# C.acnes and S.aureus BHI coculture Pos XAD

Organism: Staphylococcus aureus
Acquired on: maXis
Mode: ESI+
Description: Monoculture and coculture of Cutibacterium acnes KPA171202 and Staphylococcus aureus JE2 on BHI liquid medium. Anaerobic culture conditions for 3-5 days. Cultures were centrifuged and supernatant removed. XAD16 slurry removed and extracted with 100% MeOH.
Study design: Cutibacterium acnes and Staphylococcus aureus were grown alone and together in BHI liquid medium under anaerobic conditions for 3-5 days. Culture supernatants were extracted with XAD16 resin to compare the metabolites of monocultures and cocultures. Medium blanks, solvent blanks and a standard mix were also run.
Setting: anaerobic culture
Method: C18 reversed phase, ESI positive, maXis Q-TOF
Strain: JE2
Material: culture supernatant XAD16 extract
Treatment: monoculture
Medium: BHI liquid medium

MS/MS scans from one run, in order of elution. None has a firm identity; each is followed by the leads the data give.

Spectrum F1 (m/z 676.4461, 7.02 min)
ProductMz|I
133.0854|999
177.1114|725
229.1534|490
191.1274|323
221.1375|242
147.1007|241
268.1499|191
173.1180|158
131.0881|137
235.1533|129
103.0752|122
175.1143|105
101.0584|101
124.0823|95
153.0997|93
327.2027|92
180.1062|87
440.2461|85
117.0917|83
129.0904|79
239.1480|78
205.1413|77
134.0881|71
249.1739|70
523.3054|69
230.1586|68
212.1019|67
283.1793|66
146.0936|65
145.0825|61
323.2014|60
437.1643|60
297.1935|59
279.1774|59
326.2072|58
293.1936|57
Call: Small ions: 147.1007 C7H15O3+, 133.0854 C6H13O3+, 129.0904 C7H13O2+, 103.0752 C5H11O2+. Commonly read as 133.0854 (polyethylene glycol unit), though other structures fit. No formula scored well. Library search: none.

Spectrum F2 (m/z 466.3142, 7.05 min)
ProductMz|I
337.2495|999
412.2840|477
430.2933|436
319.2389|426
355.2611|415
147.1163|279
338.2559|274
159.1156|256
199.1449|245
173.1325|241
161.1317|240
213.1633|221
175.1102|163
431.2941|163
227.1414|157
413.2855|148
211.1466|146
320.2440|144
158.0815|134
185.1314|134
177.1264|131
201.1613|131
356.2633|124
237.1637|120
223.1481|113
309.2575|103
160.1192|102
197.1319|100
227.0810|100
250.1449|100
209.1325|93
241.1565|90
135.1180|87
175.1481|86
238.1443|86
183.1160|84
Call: Ion formula C26H44NO6+; adduct and structure open.
Peak formulas, by exact mass: m/z 147.1163 C11H15+ | m/z 158.0815 C7H12NO3+ | m/z 159.1156 C12H15+ | m/z 161.1317 C12H17+ | m/z 173.1325 C13H17+ | m/z 175.1102 C12H15O+ | m/z 175.1481 C13H19+ | m/z 177.1264 C12H17O+ | m/z 183.1160 C14H15+ | m/z 185.1314 C14H17+ | m/z 197.1319 C15H17+ | m/z 209.1325 C16H17+ | m/z 211.1466 C16H19+ | m/z 213.1633 C16H21+ | m/z 223.1481 C17H19+ | m/z 227.1414 C16H19O+ | m/z 237.1637 C18H21+ | m/z 309.2575 C23H33+ (loss of C3H11NO6) | m/z 355.2611 C24H35O2+ (loss of C2H9NO4) | m/z 412.2840 C26H38NO3+ (loss of 3 H2O) | m/z 430.2933 C26H40NO4+ (loss of 2 H2O)

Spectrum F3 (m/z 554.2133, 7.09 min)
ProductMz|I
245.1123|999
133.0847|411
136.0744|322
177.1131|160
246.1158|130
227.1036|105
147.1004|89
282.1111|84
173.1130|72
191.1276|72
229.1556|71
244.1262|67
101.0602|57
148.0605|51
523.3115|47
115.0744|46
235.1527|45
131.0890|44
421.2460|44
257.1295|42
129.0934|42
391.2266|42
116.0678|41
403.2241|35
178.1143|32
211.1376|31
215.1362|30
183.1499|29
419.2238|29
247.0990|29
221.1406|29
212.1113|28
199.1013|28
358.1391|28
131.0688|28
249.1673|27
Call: Ion C28H32N3O9+, likely [M+H]+ of C28H31N3O9; structure open.
Peak formulas, by exact mass: m/z 101.0602 C5H9O2+ | m/z 115.0744 C6H11O2+ | m/z 133.0847 C6H13O3+ | m/z 136.0744 C8H10NO+ | m/z 147.1004 C7H15O3+ | m/z 148.0605 C5H10NO4+ | m/z 191.1276 C9H19O4+ | m/z 227.1036 C13H13N3O+• | m/z 235.1527 C11H23O5+ | m/z 245.1123 C10H17N2O5+ | m/z 282.1111 C17H16NO3+ | m/z 391.2266 C26H31O3+ (loss of C2HN3O6)

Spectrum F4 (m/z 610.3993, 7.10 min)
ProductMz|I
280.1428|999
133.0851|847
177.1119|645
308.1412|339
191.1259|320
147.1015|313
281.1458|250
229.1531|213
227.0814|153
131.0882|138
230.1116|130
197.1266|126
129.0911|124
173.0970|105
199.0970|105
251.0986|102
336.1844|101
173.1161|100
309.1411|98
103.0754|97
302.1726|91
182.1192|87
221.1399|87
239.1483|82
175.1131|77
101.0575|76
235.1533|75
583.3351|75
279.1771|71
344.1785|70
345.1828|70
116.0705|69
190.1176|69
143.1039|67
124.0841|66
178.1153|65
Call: Small ions: 147.1015 C7H15O3+, 133.0851 C6H13O3+, 129.0911 C7H13O2+, 116.0705 C5H10NO2+, 103.0754 C5H11O2+. Commonly read as 133.0851 (polyethylene glycol unit), though other structures fit. No formula scored well. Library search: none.

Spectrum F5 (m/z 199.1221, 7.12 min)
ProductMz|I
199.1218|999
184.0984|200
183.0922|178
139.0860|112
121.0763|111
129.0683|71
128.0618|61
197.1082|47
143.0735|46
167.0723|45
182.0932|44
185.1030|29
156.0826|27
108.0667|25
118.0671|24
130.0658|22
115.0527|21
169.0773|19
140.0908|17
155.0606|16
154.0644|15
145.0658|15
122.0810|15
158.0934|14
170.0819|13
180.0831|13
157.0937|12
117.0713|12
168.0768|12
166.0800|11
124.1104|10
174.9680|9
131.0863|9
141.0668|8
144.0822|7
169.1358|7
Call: Ion formula C13H15N2+; adduct and structure open. This scan alone may not settle the call.

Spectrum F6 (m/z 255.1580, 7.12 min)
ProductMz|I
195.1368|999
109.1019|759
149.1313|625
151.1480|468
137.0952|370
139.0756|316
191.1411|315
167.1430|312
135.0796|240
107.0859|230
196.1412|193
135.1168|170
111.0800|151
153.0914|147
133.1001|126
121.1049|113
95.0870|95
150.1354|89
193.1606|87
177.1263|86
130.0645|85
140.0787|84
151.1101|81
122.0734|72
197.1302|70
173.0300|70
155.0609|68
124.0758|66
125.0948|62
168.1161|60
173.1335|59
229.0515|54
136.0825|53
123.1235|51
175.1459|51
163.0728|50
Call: Ion C14H23O4+, likely [M+H]+ of C14H22O4; structure open.
Peak formulas, by exact mass: m/z 107.0859 C8H11+ (loss of C6H12O4) | m/z 111.0800 C7H11O+ (loss of C7H12O3) | m/z 125.0948 C8H13O+ (loss of C6H10O3) | m/z 133.1001 C10H13+ (loss of C4H10O4) | m/z 135.0796 C9H11O+ (loss of C5H12O3) | m/z 135.1168 C10H15+ (loss of C4H8O4) | m/z 137.0952 C9H13O+ (loss of C5H10O3) | m/z 139.0756 C8H11O2+ (loss of C6H12O2) | m/z 149.1313 C11H17+ (loss of C3H6O4) | m/z 151.1480 C11H19+ (loss of C3H4O4) | m/z 153.0914 C9H13O2+ (loss of C5H10O2) | m/z 167.1430 C11H19O+ (loss of C3H4O3) | m/z 177.1263 C12H17O+ (loss of C2H6O3) | m/z 195.1368 C12H19O2+ (loss of C2H4O2)

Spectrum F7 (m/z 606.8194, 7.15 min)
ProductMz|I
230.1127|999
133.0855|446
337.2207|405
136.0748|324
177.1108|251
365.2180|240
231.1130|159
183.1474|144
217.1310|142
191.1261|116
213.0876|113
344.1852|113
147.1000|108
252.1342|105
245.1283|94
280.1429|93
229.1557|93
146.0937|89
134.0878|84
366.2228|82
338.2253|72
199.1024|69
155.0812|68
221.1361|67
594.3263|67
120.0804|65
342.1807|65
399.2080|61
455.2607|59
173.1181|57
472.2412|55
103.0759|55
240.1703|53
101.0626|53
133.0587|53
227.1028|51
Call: Small ions: 155.0812 C7H11N2O2+, 133.0855 C6H13O3+, 120.0804 C8H10N+. Commonly read as 133.0855 (polyethylene glycol unit), though other structures fit. No formula scored well. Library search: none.

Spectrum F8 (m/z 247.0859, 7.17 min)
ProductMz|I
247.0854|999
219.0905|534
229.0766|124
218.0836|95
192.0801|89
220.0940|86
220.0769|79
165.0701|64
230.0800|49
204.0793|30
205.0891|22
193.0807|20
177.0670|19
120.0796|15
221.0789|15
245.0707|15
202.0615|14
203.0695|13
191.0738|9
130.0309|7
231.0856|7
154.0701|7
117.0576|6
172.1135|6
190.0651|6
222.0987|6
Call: Ion C16H11N2O+, likely [M+H]+ of C16H10N2O; structure open. This scan alone may not settle the call.
Peak formulas, by exact mass: m/z 165.0701 C13H9+ (loss of C3H2N2O) | m/z 192.0801 C14H10N+ (loss of C2HNO) | m/z 204.0793 C15H10N+ (loss of HNCO) | m/z 218.0836 C15H10N2+• | m/z 219.0905 C15H11N2+ (loss of CO) | m/z 247.0854 precursor

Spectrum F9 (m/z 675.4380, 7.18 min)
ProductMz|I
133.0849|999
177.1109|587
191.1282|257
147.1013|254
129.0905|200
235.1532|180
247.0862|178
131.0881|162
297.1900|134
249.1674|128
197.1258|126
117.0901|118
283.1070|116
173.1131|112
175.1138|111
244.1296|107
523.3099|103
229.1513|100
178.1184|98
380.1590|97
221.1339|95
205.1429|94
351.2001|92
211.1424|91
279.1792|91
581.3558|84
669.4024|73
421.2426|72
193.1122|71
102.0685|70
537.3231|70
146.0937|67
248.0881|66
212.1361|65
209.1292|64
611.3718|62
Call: Small ions: 147.1013 C7H15O3+, 129.0905 C7H13O2+. No formula scored well. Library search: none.

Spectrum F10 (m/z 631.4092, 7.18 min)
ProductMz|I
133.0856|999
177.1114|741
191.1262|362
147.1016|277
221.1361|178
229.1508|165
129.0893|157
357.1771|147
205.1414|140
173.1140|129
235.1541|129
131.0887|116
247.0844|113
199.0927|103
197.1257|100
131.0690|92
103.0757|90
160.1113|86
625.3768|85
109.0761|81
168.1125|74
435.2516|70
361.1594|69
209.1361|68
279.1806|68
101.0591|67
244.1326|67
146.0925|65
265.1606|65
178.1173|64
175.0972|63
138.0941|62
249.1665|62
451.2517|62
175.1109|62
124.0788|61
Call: Small ions: 168.1125 C8H14N3O+, 160.1113 C11H14N+, 147.1016 C7H15O3+, 133.0856 C6H13O3+, 109.0761 C6H9N2+, 101.0591 C5H9O2+. Commonly read as 133.0856 (polyethylene glycol unit), though other structures fit. No formula scored well. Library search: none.

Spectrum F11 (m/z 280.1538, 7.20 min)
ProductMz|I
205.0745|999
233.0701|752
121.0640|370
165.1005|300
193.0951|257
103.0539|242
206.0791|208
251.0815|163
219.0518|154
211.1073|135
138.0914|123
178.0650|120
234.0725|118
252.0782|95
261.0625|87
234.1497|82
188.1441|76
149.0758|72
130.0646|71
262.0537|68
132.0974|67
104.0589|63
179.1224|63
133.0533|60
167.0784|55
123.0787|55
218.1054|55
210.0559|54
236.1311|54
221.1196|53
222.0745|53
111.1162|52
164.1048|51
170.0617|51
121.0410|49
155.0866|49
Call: Best ion formula, uncertain: C15H22NO4+.

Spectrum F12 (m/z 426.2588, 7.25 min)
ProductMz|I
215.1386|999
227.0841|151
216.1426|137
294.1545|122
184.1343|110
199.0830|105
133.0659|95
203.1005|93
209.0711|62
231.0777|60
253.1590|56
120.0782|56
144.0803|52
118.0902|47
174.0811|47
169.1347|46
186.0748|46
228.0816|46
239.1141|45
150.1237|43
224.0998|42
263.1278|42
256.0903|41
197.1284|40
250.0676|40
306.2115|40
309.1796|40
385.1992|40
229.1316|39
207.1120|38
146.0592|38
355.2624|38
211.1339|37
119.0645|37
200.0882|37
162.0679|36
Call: Best ion formula, uncertain: C21H36N3O6+. This scan alone may not settle the call.
Peak formulas, by exact mass: m/z 144.0803 C10H10N+ | m/z 150.1237 C5H16N3O2+ | m/z 186.0748 C8H12NO4+ | m/z 197.1284 C10H17N2O2+ | m/z 199.0830 C9H13NO4+• | m/z 209.0711 C13H9N2O+ | m/z 215.1386 C10H19N2O3+ | m/z 227.0841 C18H11+ (loss of C3H25N3O6) | m/z 263.1278 C15H19O4+ (loss of C6H17N3O2)

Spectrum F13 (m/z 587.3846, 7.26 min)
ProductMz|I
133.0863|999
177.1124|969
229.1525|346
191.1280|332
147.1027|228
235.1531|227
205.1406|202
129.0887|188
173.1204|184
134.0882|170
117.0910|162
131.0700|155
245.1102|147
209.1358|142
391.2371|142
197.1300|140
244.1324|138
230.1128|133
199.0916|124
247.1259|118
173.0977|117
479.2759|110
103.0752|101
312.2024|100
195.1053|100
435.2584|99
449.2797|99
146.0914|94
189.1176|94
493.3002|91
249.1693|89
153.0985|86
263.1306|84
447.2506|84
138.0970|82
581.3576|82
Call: Small ions: 146.0914 C5H12N3O2+, 131.0700 C6H11O3+, 117.0910 C6H13O2+, 103.0752 C5H11O2+. No formula scored well. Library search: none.

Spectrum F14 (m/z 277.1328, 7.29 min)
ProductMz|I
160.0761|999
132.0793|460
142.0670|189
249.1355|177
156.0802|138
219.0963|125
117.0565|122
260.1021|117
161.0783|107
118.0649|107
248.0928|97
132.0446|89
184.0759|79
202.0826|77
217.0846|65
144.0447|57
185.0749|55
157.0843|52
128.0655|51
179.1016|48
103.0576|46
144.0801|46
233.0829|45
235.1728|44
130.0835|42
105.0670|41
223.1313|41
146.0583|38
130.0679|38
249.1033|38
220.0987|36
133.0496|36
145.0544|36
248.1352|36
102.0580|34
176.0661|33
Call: Small ions: 156.0802 C11H10N+, 118.0649 C8H8N+. No formula scored well. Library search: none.

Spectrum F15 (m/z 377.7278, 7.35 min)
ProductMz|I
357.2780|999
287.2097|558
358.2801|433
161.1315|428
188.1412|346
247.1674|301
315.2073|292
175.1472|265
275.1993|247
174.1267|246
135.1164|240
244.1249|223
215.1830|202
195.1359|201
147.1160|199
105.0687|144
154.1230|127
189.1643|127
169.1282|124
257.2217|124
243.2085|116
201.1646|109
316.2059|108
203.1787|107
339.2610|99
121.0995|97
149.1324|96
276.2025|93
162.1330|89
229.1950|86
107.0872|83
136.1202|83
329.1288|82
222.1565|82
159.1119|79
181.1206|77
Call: Small ions: 174.1267 C12H16N+, 161.1315 C12H17+, 149.1324 C11H17+, 147.1160 C11H15+, 135.1164 C10H15+. No formula scored well. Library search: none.

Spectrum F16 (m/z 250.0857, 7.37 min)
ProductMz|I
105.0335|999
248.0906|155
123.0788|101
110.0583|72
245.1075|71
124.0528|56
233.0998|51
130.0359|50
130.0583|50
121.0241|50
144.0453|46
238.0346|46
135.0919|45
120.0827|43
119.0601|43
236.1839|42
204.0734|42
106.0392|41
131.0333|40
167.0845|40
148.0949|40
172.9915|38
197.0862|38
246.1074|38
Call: Ion formula C16H12NO2+; adduct and structure open. This scan alone may not settle the call.
Peak formulas, by exact mass: m/z 105.0335 C7H5O+ (loss of C9H7NO) | m/z 167.0845 C13H11+ (loss of C3HNO2)
